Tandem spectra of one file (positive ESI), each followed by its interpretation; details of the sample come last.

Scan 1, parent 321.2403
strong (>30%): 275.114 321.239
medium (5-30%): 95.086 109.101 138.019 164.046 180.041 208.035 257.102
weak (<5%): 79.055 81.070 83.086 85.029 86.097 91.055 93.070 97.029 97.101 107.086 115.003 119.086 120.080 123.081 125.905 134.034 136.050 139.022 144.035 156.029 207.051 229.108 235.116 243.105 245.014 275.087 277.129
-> Ion formula probably C18H34NaO3+. This ion alone may not settle the call. Eluted at 744 s.

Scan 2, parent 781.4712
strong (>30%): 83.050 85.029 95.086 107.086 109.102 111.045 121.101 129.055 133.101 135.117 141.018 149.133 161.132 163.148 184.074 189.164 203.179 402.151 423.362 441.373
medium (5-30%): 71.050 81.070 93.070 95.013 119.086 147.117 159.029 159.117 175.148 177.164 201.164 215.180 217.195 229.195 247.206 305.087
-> By mass alone: 163.148 C12H19+, 161.132 C12H17+, 159.117 C12H15+, 149.133 C11H17+, 147.117 C11H15+, 135.117 C10H15+, 133.101 C10H13+, 129.055 C6H9O3+, 121.101 C9H13+, 119.086 C9H11+, 111.045 C6H7O2+, 109.102 C8H13+, 107.086 C8H11+, 95.086 C7H11+, 95.013 C5H3O2+, 93.070 C7H9+, 85.029 C4H5O2+, 83.050 C5H7O+, 81.070 C6H9+, 71.050 C4H7O+. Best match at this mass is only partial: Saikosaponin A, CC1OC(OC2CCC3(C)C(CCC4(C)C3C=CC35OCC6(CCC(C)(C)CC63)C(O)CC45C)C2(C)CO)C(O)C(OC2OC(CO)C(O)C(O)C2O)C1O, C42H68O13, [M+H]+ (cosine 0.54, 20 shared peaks). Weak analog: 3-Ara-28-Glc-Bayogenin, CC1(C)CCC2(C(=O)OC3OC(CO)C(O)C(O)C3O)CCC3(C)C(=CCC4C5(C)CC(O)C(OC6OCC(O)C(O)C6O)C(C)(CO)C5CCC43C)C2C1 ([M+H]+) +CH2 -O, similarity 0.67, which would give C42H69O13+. Eluted at 744 s.

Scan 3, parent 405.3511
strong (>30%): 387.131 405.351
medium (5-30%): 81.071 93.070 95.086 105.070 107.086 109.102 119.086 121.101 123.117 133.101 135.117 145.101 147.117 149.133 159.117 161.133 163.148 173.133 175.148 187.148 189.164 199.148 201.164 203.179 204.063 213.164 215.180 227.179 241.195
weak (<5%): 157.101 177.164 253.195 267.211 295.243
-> C30H45+; most likely C30H48O2 as [M+H-2H2O]+. No structure assigned. Eluted at 755 s.
Fragment ions: 405.351 C30H45+ precursor; 295.243 C22H31+ (loss of C8H14); 267.211 C20H27+ (loss of C10H18); 253.195 C19H25+ (loss of C11H20); 241.195 C18H25+ (loss of C12H20); 227.179 C17H23+ (loss of C13H22); 215.180 C16H23+ (loss of C14H22); 213.164 C16H21+ (loss of C14H24); 203.179 C15H23+; 201.164 C15H21+; 199.148 C15H19+; 189.164 C14H21+; 187.148 C14H19+; 177.164 C13H21+; 175.148 C13H19+; 173.133 C13H17+; 163.148 C12H19+; 161.133 C12H17+; 159.117 C12H15+; 157.101 C12H13+; 149.133 C11H17+; 147.117 C11H15+; 145.101 C11H13+; 135.117 C10H15+; 133.101 C10H13+; 123.117 C9H15+; 121.101 C9H13+; 119.086 C9H11+; 109.102 C8H13+; 107.086 C8H11+; 105.070 C8H9+; 95.086 C7H11+; 93.070 C7H9+; 81.071 C6H9+

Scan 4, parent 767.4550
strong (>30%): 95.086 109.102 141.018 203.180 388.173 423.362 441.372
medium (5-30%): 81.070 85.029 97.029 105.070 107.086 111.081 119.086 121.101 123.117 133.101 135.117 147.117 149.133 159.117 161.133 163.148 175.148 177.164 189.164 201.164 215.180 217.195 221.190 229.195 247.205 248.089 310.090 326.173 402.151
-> Likely Soyasaponin IV, CC1(C)CC(O)C2(C)CCC3(C)C(=CCC4C5(C)CCC(OC6OC(C(=O)O)C(O)C(O)C6OC6OCC(O)C(O)C6O)C(C)(CO)C5CCC43C)C2C1 or a close isomer (C41H66O13, [M+H]+). Eluted at 756 s.
Fragment ions: 441.372 C30H49O2+; 423.362 C30H47O+; 402.151 C18H26O10+•; 388.173 C18H28O9+•; 326.173 C17H26O6+•; 247.205 C17H27O+; 229.195 C17H25+; 221.190 C15H25O+; 217.195 C16H25+; 215.180 C16H23+; 203.180 C15H23+; 201.164 C15H21+; 189.164 C14H21+; 177.164 C13H21+; 175.148 C13H19+; 163.148 C12H19+; 161.133 C12H17+; 159.117 C12H15+; 149.133 C11H17+; 147.117 C11H15+; 141.018 C6H5O4+; 135.117 C10H15+; 133.101 C10H13+; 123.117 C9H15+; 121.101 C9H13+; 119.086 C9H11+; 111.081 C7H11O+; 109.102 C8H13+; 107.086 C8H11+; 105.070 C8H9+; 97.029 C5H5O2+; 95.086 C7H11+; 85.029 C4H5O2+; 81.070 C6H9+
Candidates for C41H66O13 [M+H]+, with the chance of each: Soyasaponin IV, CC1(C)CC(O)C2(C)CCC3(C)C(=CCC4C5(C)CCC(OC6OC(C(=O)O)C(O)C(O)C6OC6OCC(O)C(O)C6O)C(C)(CO)C5CCC43C)C2C1, p=0.24; not listed, p=0.76

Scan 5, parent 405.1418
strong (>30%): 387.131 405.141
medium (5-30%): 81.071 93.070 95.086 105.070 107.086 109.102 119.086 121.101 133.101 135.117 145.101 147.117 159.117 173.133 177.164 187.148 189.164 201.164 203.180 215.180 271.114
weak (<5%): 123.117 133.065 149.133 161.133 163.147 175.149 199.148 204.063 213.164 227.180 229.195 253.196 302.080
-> Ion formula probably C21H22N2NaO5+. A better scan would help confirm this. Eluted at 757 s.
Fragment ions: 405.141 C21H22N2NaO5+ precursor; 387.131 C21H20N2NaO4+ (loss of H2O); 204.063 C9H11NNaO3+; 199.148 C15H19+; 187.148 C14H19+; 173.133 C13H17+; 161.133 C12H17+; 159.117 C12H15+; 147.117 C11H15+; 145.101 C11H13+; 135.117 C10H15+; 133.101 C10H13+; 133.065 C9H9O+; 123.117 C9H15+; 121.101 C9H13+; 119.086 C9H11+; 109.102 C8H13+; 107.086 C8H11+; 105.070 C8H9+; 95.086 C7H11+; 93.070 C7H9+; 81.071 C6H9+

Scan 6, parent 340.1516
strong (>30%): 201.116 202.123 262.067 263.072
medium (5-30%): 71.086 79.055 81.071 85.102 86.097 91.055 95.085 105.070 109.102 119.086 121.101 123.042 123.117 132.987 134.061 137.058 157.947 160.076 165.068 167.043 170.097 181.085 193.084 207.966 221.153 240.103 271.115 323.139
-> C18H23NNaO4+; most likely C18H23NO4 as [M+Na]+. No structure assigned. This ion alone may not settle the call. Eluted at 758 s.
Fragment ions: 240.103 C15H14NO2+ (loss of C3H9NaO2); 221.153 C14H21O2+ (loss of C4H2NNaO2); 202.123 C13H16NO+ (loss of C5H7NaO3); 201.116 C13H15NO+•; 193.084 C9H14NaO3+ (loss of C9H9NO); 181.085 C10H13O3+ (loss of C8H10NNaO); 170.097 C12H12N+ (loss of C6H11NaO4); 160.076 C10H10NO+ (loss of C8H13NaO3); 137.058 C6H10NaO2+; 134.061 C8H8NO+; 123.117 C9H15+; 123.042 C5H8NaO2+; 121.101 C9H13+; 119.086 C9H11+; 109.102 C8H13+; 105.070 C8H9+; 95.085 C7H11+; 91.055 C7H7+; 86.097 C5H12N+; 85.102 C6H13+; 81.071 C6H9+; 79.055 C6H7+; 71.086 C5H11+

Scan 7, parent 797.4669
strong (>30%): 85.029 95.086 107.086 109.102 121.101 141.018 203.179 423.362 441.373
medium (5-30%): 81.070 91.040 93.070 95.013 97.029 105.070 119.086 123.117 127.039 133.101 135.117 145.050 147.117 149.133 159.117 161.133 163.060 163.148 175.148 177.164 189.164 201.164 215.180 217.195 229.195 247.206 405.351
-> [M+H]+ of C42H68O14; a weak lead is Soyasaponin III, CC1(C)CC(O)C2(C)CCC3(C)C(=CCC4C5(C)CCC(OC6OC(C(=O)O)C(O)C(O)C6OC6OC(CO)C(O)C(O)C6O)C(C)(CO)C5CCC43C)C2C1 or something close to it. Eluted at 762 s.
Fragment ions: 441.373 C30H49O2+; 423.362 C30H47O+; 405.351 C30H45+; 247.206 C17H27O+; 229.195 C17H25+; 217.195 C16H25+; 215.180 C16H23+; 203.179 C15H23+; 201.164 C15H21+; 189.164 C14H21+; 177.164 C13H21+; 175.148 C13H19+; 163.148 C12H19+; 163.060 C6H11O5+; 161.133 C12H17+; 159.117 C12H15+; 149.133 C11H17+; 147.117 C11H15+; 145.050 C6H9O4+; 141.018 C6H5O4+; 135.117 C10H15+; 133.101 C10H13+; 127.039 C6H7O3+; 123.117 C9H15+; 121.101 C9H13+; 119.086 C9H11+; 109.102 C8H13+; 107.086 C8H11+; 105.070 C8H9+; 97.029 C5H5O2+; 95.086 C7H11+; 95.013 C5H3O2+; 93.070 C7H9+; 91.040 C3H7O3+; 85.029 C4H5O2+; 81.070 C6H9+
Candidates for C42H68O14 [M+H]+, with the chance of each: Soyasaponin III, CC1(C)CC(O)C2(C)CCC3(C)C(=CCC4C5(C)CCC(OC6OC(C(=O)O)C(O)C(O)C6OC6OC(CO)C(O)C(O)C6O)C(C)(CO)C5CCC43C)C2C1, p=0.29; not listed, p=0.71

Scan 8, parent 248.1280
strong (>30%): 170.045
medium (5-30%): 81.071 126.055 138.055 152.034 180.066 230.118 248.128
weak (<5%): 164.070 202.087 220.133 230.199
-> Composition C14H18NO3+; not identified further. Some main peaks are unassigned, so the spectrum may be mixed. Eluted at 763 s.

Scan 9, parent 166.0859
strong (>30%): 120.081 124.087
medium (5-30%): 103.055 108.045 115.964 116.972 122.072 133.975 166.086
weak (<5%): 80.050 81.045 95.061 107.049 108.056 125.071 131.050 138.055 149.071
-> [M+H]+ of C9H11NO2; a weak lead is Phenylalanine, NC(Cc1ccccc1)C(=O)O or something close to it. Likely class: Carboxylic acids and derivatives. Eluted at 766 s.
Fragment ions: 166.086 C9H12NO2+ precursor; 120.081 C8H10N+ (loss of CH2O2); 108.045 C6H6NO+ (loss of C3H6O); 103.055 C8H7+ (loss of CH5NO2)
Candidates for C9H11NO2 [M+H]+, with the chance of each: Phenylalanine, NC(Cc1ccccc1)C(=O)O, p=0.43; not listed, p=0.57

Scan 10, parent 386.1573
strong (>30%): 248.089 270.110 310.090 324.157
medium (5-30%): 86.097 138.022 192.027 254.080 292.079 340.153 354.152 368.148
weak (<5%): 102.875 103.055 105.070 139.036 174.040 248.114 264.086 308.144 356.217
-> C19H25NNaO6+; most likely C19H25NO6 as [M+Na]+. No structure assigned. This ion alone may not settle the call. Eluted at 766 s.
Fragment ions: 368.148 C19H23NNaO5+ (loss of H2O); 340.153 C18H23NNaO4+ (loss of CH2O2); 324.157 C18H23NNaO3+ (loss of CH2O3); 292.079 C12H15NNaO6+ (loss of C7H10); 270.110 C14H17NNaO3+ (loss of C5H8O3); 248.089 C11H15NNaO4+ (loss of C8H10O2); 192.027 C7H7NNaO4+ (loss of C12H18O2); 174.040 C6H8NO5+; 139.036 C5H8NaO3+; 86.097 C5H12N+

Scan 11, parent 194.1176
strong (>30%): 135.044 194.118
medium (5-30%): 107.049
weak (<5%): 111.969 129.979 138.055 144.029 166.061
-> [M]+ of C11H16NO2; a weak lead is (4-carboxyphenyl)methyl-trimethylazanium, C[N+](C)(C)Cc1ccc(C(=O)O)cc1 or something close to it. Eluted at 767 s.
Fragment ions: 194.118 C11H16NO2+ precursor; 135.044 C8H7O2+ (loss of C3H9N); 107.049 C7H7O+ (loss of C4H9NO)
Candidates for C11H16NO2 [M]+, with the chance of each: (4-carboxyphenyl)methyl-trimethylazanium, C[N+](C)(C)Cc1ccc(C(=O)O)cc1, p=0.48; (3-carboxyphenyl)methyl-trimethylazanium, C[N+](C)(C)Cc1cccc(C(=O)O)c1, p=0.06; not listed, p=0.46

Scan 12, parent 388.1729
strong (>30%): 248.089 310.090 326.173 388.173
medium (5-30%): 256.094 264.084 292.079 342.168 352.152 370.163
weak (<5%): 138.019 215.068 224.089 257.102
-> C19H27NNaO6+; most likely C19H27NO6 as [M+Na]+. No structure assigned. Eluted at 767 s.
Fragment ions: 388.173 C19H27NNaO6+ precursor; 370.163 C19H25NNaO5+ (loss of H2O); 342.168 C18H25NNaO4+ (loss of CH2O2); 326.173 C18H25NNaO3+ (loss of CH2O3); 292.079 C12H15NNaO6+ (loss of C7H12); 264.084 C11H15NNaO5+ (loss of C8H12O); 256.094 C13H15NNaO3+ (loss of C6H12O3); 248.089 C11H15NNaO4+ (loss of C8H12O2); 215.068 C11H12NaO3+ (loss of C8H15NO3); 138.019 C6H4NO3+
Candidates for C19H27NO6 [M+Na]+, with the chance of each: Harzianic acid, CCCC=CC=CC(O)=C1C(=O)C(CC(O)(C(=O)O)C(C)C)N(C)C1=O, p=0.44; CCCC=CC=CC(O)=C1C(=O)NC(CC(O)(C(=O)O)C(C)CC)C1=O (in silico), p=0.03; not listed, p=0.53

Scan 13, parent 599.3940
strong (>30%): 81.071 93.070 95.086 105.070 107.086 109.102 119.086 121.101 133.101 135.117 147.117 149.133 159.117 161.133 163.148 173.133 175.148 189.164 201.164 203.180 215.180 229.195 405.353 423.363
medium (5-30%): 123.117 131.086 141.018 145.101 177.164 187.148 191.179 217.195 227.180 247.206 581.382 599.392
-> [M+H-2H2O]+ of C36H58O9; a weak lead is soyasapogenol B 3-O-beta-glucuronide, CC1(C)CC(O)C2(C)CCC3(C)C(=CCC4C5(C)CCC(OC6OC(C(=O)O)C(O)C(O)C6O)C(C)(CO)C5CCC43C)C2C1 or something close to it. Eluted at 768 s.
Fragment ions: 599.392 C36H55O7+ precursor; 423.363 C30H47O+ (loss of C6H8O6); 405.353 C30H45+ (loss of C6H10O7); 247.206 C17H27O+; 229.195 C17H25+; 227.180 C17H23+; 217.195 C16H25+; 215.180 C16H23+; 203.180 C15H23+; 201.164 C15H21+; 191.179 C14H23+; 189.164 C14H21+; 187.148 C14H19+; 177.164 C13H21+; 175.148 C13H19+; 173.133 C13H17+; 163.148 C12H19+; 161.133 C12H17+; 159.117 C12H15+; 149.133 C11H17+; 147.117 C11H15+; 145.101 C11H13+; 141.018 C6H5O4+; 135.117 C10H15+; 133.101 C10H13+; 131.086 C10H11+; 123.117 C9H15+; 121.101 C9H13+; 119.086 C9H11+; 109.102 C8H13+; 107.086 C8H11+; 105.070 C8H9+; 95.086 C7H11+; 93.070 C7H9+; 81.071 C6H9+
Candidates for C36H58O9 [M+H-2H2O]+, with the chance of each: soyasapogenol B 3-O-beta-glucuronide, CC1(C)CC(O)C2(C)CCC3(C)C(=CCC4C5(C)CCC(OC6OC(C(=O)O)C(O)C(O)C6O)C(C)(CO)C5CCC43C)C2C1, p=0.24; not listed, p=0.76

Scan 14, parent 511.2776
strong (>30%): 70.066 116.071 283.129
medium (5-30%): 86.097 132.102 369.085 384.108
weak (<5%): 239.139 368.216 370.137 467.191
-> C24H39N4O8+; most likely C24H38N4O8 as [M+H]+. No structure assigned. A better scan would help confirm this. Eluted at 768 s.
Fragment ions: 283.129 C13H19N2O5+; 132.102 C6H14NO2+; 116.071 C5H10NO2+; 86.097 C5H12N+; 70.066 C4H8N+

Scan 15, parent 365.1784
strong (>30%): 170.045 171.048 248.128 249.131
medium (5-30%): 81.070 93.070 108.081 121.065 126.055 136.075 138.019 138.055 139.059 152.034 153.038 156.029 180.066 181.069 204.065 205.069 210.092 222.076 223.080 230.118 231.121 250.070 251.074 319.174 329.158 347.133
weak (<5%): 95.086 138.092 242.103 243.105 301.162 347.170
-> Ion formula probably C19H26NO6+. The selected precursor is its M+1 isotope peak. Eluted at 772 s.

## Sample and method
Acquired on: Q Exactive
Extract: PBS
Run type: medium control
Medium: SY
Data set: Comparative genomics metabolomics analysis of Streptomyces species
